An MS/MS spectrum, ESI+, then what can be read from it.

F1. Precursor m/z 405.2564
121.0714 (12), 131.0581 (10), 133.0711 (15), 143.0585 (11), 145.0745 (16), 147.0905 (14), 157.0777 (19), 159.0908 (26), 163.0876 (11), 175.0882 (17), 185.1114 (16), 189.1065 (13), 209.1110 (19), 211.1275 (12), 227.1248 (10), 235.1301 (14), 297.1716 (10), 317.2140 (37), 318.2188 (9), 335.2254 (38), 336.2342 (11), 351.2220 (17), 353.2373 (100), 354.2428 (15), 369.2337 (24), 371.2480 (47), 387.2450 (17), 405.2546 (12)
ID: Neutral losses: H2O to 387.2450, 2 H2O to 369.2337. Observed at 3.9 min.

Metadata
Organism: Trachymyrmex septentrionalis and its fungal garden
MS platform: impact HD
Chamber: top
Extract: dichloromethane:methanol 2:1
Material: fungus garden
Latitude and longitude as deposited: 39.72 N, 74.69 W
Dataset: Trachymyrmex septentrionalis fungus gardens - NJ2017-NC2019
Repository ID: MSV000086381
